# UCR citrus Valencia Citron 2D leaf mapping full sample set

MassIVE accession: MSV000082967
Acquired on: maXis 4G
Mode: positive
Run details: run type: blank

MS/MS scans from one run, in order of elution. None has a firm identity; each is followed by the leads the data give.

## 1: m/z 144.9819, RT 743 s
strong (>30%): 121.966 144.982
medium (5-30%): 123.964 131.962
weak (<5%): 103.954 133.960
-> Reads as inorganic or metal-containing ion. Confidence 0.80.

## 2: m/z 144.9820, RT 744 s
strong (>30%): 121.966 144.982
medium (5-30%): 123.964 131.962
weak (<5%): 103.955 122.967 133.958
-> Reads as inorganic or metal-containing ion. Confidence 0.80.

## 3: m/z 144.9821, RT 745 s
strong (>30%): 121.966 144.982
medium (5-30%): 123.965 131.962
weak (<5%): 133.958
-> Reads as inorganic or metal-containing ion. Confidence 0.80.

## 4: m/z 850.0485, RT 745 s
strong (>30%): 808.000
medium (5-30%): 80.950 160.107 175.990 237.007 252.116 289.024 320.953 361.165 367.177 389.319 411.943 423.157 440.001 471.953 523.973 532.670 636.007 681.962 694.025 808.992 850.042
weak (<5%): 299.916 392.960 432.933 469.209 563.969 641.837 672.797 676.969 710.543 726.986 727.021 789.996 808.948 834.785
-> Precursor loses C3H6 to 808.000.

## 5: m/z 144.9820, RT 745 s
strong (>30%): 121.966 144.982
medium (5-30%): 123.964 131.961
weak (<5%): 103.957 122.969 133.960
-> Reads as inorganic or metal-containing ion. Confidence 0.80.

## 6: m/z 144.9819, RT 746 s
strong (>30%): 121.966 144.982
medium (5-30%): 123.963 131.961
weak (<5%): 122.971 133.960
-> Reads as inorganic or metal-containing ion. Confidence 0.80.

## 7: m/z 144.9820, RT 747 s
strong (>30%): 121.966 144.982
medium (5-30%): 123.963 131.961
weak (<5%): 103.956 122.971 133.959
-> Reads as inorganic or metal-containing ion. Confidence 0.80.

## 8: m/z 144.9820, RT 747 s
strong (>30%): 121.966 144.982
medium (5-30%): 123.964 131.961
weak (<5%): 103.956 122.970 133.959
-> Reads as inorganic or metal-containing ion. Confidence 0.80.

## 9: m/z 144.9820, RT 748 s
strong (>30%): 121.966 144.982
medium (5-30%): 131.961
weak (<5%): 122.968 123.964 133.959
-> Reads as inorganic or metal-containing ion. Confidence 0.80.

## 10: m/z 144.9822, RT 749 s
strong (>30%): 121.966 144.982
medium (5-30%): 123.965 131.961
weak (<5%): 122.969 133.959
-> Reads as inorganic or metal-containing ion. Confidence 0.80.

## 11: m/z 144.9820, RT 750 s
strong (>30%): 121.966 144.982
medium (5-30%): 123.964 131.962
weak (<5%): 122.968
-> Reads as inorganic or metal-containing ion. Confidence 0.80.

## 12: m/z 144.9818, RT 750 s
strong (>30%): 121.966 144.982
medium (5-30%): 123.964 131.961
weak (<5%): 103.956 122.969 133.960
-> Reads as inorganic or metal-containing ion. Confidence 0.80.

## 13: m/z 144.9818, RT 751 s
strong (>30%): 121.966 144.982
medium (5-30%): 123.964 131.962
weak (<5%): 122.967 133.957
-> Reads as inorganic or metal-containing ion. Confidence 0.80.

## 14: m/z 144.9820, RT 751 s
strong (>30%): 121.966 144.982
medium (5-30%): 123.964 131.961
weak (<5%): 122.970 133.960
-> Reads as inorganic or metal-containing ion. Confidence 0.80.

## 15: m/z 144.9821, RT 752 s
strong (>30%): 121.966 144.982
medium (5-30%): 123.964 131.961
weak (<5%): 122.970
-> Reads as inorganic or metal-containing ion. Confidence 0.80.

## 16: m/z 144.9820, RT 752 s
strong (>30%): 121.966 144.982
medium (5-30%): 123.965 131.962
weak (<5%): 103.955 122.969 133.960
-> Reads as inorganic or metal-containing ion. Confidence 0.80.
